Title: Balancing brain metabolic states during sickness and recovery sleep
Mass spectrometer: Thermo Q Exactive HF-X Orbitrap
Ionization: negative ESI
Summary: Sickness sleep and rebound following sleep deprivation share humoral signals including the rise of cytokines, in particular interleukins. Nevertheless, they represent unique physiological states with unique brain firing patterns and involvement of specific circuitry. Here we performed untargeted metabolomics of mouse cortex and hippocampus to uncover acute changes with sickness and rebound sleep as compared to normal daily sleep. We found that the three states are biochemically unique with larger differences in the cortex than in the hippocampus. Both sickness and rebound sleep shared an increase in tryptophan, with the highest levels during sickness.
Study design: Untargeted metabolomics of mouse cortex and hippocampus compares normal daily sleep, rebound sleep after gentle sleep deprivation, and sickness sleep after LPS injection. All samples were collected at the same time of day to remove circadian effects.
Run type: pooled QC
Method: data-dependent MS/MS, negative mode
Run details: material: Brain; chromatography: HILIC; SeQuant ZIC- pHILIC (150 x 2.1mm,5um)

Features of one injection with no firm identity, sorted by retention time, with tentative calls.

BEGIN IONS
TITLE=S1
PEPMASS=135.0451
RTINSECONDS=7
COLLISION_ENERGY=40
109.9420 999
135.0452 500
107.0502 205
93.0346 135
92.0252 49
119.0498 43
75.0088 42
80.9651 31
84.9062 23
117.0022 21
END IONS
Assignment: Mass differences fit CO to 107.0502, C2H2O to 93.0346. C8H7O2-; most likely C8H8O2 as [M-H]-. No structure assigned.

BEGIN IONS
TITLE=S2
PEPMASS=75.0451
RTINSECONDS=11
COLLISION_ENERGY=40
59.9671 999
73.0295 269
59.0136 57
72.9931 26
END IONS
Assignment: C3H7O2-; most likely C3H8O2 as [M-H]-. No structure assigned. The spectrum may be mixed.

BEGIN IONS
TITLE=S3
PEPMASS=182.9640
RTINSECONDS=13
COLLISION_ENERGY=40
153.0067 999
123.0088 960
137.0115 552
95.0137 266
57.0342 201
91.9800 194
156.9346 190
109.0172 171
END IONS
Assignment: Formula: undetermined. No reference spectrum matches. The spectrum may be mixed.

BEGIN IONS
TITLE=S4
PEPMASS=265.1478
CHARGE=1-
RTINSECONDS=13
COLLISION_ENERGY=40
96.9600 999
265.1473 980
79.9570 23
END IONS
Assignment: C12H25O4S-; most likely C12H26O4S as [M-H]-. No structure assigned. Class: Organic sulfuric acids and derivatives.
Possible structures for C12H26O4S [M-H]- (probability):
- Dodecyl sulfate, CCCCCCCCCCCCOS(=O)(=O)O (30%)
- dodecan-5-yl hydrogen sulfate, CCCCCCCC(CCCC)OS(=O)(=O)O (6%)
- dodecan-6-yl hydrogen sulfate, CCCCCCC(CCCCC)OS(=O)(=O)O (6%)
- 7-methylundecyl hydrogen sulfate, CCCCC(C)CCCCCCOS(=O)(=O)O (4%)
- 2-methylundecyl hydrogen sulfate, CCCCCCCCCC(C)COS(=O)(=O)O (4%)
- something else (50%)

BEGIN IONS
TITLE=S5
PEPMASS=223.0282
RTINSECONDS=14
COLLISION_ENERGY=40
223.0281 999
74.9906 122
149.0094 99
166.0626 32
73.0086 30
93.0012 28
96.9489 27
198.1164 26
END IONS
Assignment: Tentative formulas, best first: C7H11O6S- (score 0.69, explains 67%). The first would be C7H12O6S as [M-H]-. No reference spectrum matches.

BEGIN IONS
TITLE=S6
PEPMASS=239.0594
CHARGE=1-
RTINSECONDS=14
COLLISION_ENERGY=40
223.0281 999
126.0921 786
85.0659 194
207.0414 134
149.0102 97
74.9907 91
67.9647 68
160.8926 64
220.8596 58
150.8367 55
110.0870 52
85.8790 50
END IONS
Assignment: Tentative formulas, best first: C11H12ClN2O2- (score 0.64, explains 49%). The first would be C11H13ClN2O2 as [M-H]-. Under C11H12ClN2O2-: fragments: 223.0281 C10H8ClN2O2-, 85.0659 C5H9O-. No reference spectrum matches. The spectrum may be mixed.

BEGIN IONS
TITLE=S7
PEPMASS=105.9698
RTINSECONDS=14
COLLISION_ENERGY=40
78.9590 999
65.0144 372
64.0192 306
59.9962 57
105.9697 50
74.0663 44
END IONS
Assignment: Mass differences fit HCN to 78.9590. Formula: undetermined. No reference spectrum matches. The spectrum may be mixed.

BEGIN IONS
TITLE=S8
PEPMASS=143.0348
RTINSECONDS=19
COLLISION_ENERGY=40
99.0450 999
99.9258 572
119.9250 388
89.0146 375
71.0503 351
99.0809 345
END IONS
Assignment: Mass differences fit CO2 to 99.0450. Composition C6H7O4-; not identified further. The spectrum may be mixed.

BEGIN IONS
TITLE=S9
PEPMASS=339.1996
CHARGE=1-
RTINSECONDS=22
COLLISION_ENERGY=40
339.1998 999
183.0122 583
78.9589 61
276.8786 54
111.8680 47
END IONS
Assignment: Ion formula probably C19H31O3S-.
Possible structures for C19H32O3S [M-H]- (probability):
- 4-tridecan-3-ylbenzenesulfonic acid, CCCCCCCCCCC(CC)c1ccc(S(=O)(=O)O)cc1 (15%)
- something else (85%)

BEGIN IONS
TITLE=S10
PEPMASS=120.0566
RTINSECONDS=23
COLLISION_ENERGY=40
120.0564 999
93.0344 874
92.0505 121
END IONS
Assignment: C6H6N3-; most likely C6H7N3 as [M-H]-. No structure assigned.

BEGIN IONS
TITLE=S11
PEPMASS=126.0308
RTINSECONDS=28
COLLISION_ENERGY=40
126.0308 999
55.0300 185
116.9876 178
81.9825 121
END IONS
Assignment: C4H4N3O2-; most likely C4H5N3O2 as [M-H]-. No structure assigned.

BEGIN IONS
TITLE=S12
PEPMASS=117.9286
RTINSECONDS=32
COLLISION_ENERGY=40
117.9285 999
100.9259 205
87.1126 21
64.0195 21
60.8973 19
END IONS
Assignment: Reads as inorganic or metal-containing ion.

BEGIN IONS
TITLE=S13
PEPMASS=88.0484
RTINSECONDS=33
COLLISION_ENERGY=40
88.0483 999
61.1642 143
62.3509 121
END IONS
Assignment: Composition C4H7O2-; not identified further. What was isolated is the M+1 isotope of that ion. The spectrum may be mixed.

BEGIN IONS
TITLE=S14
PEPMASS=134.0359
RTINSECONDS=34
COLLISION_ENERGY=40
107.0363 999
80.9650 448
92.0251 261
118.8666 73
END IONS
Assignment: C6H4N3O-; most likely C6H5N3O as [M-H]-. No structure assigned. The spectrum may be mixed.

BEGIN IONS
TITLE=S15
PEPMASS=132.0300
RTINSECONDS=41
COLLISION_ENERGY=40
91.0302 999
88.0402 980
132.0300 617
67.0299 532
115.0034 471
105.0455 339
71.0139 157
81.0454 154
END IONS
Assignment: Mass differences fit NH3 to 115.0034, CO2 to 88.0402. Composition C4H6NO4-; not identified further. This scan alone may not settle the call.

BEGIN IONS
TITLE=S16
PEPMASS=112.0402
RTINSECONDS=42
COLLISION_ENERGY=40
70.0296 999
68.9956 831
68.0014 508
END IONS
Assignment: Mass differences fit C2H2O to 70.0296. C5H6NO2-; most likely C5H7NO2 as [M-H]-. No structure assigned. The spectrum may be mixed.

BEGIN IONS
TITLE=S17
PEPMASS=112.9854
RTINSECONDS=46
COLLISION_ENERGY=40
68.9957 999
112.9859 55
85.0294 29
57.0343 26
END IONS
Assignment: Mass differences fit CO2 to 68.9957. [M-H]- of C2HF3O2; a weak lead is Trifluoroacetic acid, O=C(O)C(F)(F)F or something close to it.
Possible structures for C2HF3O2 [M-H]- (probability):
- Trifluoroacetic acid, O=C(O)C(F)(F)F (49%)
- something else (51%)

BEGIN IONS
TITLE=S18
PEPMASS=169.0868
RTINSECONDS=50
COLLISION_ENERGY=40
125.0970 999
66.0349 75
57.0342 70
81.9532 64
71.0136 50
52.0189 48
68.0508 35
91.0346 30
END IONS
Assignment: Mass differences fit CO2 to 125.0970. C9H13O3-; most likely C9H14O3 as [M-H]-. No structure assigned. This scan alone may not settle the call. The spectrum may be mixed.
Possible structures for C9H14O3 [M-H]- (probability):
- CC(=O)C1CC(C(=O)O)C1(C)C (13%)
- 2,2-dimethyl-4-oxocyclohexane-1-carboxylic acid, CC1(C)CC(=O)CCC1C(=O)O (7%)
- 3,3-dimethyl-4-oxocyclohexane-1-carboxylic acid, CC1(C)CC(C(=O)O)CCC1=O (4%)
- 2,2-dimethyl-5-oxocyclohexane-1-carboxylic acid, CC1(C)CCC(=O)CC1C(=O)O (4%)
- 1-methyl-2-oxabicyclo[2.2.2]octane-3-carboxylic acid, CC12CCC(CC1)C(C(=O)O)O2 (3%)
- something else (69%)

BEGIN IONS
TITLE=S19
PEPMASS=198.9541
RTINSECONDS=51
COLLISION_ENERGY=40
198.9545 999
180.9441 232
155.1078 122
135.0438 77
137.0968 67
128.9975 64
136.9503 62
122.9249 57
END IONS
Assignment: Mass differences fit H2O to 180.9441. Formula: undetermined. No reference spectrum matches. The spectrum may be mixed.

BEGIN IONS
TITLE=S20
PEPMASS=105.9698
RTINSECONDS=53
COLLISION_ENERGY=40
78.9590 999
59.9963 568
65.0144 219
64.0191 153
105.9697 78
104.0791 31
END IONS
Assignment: Mass differences fit HCN to 78.9590. Formula: undetermined. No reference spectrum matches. The spectrum may be mixed.

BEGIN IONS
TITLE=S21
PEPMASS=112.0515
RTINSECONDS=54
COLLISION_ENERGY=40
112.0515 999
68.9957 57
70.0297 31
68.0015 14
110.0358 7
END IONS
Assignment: Composition C4H6N3O-; not identified further.

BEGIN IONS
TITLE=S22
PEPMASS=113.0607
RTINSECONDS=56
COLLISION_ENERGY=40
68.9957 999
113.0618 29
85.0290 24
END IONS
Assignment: C6H9O2-; most likely C6H10O2 as [M-H]-. No structure assigned. Much of the strong signal is not assigned to this ion. The spectrum may be mixed.

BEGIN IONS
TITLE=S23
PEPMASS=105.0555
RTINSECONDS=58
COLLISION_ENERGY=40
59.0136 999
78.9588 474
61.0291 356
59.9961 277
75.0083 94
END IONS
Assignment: Mass differences fit C2H6O to 59.0136. [M-H]- of C4H10O3; a weak lead is Diethylene glycol, OCCOCCO or something close to it. Class: Organooxygen compounds.
Possible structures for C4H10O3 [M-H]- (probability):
- Diethylene glycol, OCCOCCO (47%)
- something else (53%)

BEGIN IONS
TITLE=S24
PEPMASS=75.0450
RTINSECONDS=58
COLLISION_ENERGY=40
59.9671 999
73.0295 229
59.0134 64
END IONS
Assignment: C3H7O2-; most likely C3H8O2 as [M-H]-. No structure assigned. The spectrum may be mixed.

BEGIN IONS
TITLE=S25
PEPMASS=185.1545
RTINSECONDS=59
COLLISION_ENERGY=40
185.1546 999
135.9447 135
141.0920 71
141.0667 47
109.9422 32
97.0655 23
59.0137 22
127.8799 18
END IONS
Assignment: Peaks explained: 141.0920 C8H13O2-, 97.0655 C6H9O-, 59.0137 C2H3O2-. C11H21O2-; most likely C11H22O2 as [M-H]-. No structure assigned.
